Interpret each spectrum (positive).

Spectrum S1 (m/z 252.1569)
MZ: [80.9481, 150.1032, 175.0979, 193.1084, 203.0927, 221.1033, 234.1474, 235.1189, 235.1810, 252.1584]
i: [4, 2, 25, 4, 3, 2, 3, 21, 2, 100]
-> Ion formula probably C12H23NNaO3+. Another ion of the same compound would help confirm this. tR 269 s.

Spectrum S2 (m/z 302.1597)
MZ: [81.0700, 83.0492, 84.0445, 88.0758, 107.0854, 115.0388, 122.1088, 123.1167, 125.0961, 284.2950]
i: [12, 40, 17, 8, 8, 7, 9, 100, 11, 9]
assignment: ["C6H9+", "C5H7O+", "C4H6NO+", "C4H10NO+", "C8H11+ (C6H13NO6 lost)", "C5H7O3+ (C9H17NO3 lost)", null, "C9H15+ (C5H9NO6 lost)", "C8H13O+ (C6H11NO5 lost)", null]
-> Ion formula probably C14H24NO6+. tR 585 s.

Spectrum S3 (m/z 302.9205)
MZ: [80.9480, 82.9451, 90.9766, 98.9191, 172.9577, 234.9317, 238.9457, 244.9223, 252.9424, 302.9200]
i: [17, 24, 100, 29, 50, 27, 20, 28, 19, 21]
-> Likely inorganic or metal-containing ion. tR 37 s.

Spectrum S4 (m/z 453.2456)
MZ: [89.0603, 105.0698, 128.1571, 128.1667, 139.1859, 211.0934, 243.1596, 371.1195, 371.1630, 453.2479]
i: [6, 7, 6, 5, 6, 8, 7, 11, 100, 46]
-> Small ions: 105.0698 C8H9+, 89.0603 C4H9O2+. No formula scored well. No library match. tR 621 s.

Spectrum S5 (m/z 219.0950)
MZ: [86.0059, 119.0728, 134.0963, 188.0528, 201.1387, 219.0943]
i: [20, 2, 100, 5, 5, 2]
assignment: ["C3H4NS+ (C9H11N lost)", null, "C9H12N+ (C3H3NS lost)", "C11H10NS+ (CH5N lost)", null, "precursor"]
-> [M+H]+ of C12H14N2S, probably N-methyl-2-phenyl-1-(1,3-thiazol-2-yl)ethanamine, CNC(Cc1ccccc1)c1nccs1. Likely class: Benzene and substituted derivatives. tR 239 s.
Possible structures for C12H14N2S [M+H]+ (probability): N-methyl-2-phenyl-1-(1,3-thiazol-2-yl)ethanamine, CNC(Cc1ccccc1)c1nccs1, p=77% | other, p=23%

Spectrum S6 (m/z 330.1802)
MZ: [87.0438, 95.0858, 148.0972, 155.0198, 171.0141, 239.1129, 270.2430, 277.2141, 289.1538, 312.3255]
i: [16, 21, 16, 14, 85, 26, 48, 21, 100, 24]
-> Ion formula probably C14H30NNaO4P+. Another ion of the same compound would help confirm this. tR 617 s.

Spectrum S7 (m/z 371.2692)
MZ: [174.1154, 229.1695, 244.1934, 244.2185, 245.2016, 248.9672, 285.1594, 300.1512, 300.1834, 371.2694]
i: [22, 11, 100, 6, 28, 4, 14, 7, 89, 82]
assignment: ["C11H14N2+•", "C15H21N2+ (C8H14O2 lost)", "C16H24N2+•", null, "C16H25N2+ (C7H10O2 lost)", null, "C17H21N2O2+ (C6H14 lost)", null, "C18H24N2O2+•", "precursor"]
-> Ion formula probably C23H35N2O2+. tR 518 s.

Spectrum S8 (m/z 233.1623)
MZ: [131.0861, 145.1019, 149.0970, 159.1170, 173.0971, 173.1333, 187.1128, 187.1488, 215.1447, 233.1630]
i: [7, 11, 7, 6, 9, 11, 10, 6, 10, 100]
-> No formula scored well. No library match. tR 447 s.

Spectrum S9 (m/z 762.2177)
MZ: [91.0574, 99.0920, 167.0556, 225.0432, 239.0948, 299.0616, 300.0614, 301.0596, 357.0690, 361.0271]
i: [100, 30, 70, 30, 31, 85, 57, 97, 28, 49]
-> Small ions: 99.0920 C5H11N2+. No formula scored well. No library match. tR 678 s.

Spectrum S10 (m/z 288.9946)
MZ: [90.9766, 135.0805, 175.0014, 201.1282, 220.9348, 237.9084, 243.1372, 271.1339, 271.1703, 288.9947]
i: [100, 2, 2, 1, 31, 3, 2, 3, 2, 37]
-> Likely inorganic or metal-containing ion. tR 368 s.

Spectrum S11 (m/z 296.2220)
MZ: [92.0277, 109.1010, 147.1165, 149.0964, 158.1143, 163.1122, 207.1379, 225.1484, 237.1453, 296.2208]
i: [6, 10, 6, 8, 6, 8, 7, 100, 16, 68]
assignment: [null, "C8H13+ (C9H17NO3 lost)", "C11H15+ (C6H15NO3 lost)", "C10H13O+ (C7H17NO2 lost)", null, "C11H15O+ (C6H15NO2 lost)", "C13H19O2+ (C4H11NO lost)", "C13H21O3+ (C4H9N lost)", null, "precursor"]
-> Ion formula probably C17H30NO3+. tR 296 s.

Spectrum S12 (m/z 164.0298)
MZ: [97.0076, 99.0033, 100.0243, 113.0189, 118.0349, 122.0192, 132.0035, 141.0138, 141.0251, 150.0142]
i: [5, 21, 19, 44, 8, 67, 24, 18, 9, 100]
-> Precursor loses CH4O to 132.0035, C2H2O to 122.0192. No formula scored well. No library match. tR 43 s.

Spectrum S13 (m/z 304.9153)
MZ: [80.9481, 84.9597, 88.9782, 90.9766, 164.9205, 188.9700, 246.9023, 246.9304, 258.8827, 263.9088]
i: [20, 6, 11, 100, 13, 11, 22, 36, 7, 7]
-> Likely inorganic or metal-containing ion. tR 37 s.

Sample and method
Source given for the study: environmental samples
MS platform: Q Exactive
Preparation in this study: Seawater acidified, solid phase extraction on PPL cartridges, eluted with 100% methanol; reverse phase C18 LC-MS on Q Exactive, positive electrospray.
Extract: solid phase extraction (PPL), methanol
Material: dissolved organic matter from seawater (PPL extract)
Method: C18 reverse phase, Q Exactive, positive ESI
Study: Lab ETNP 2017 and 2018
Keywords: DOM, marine metabolomes
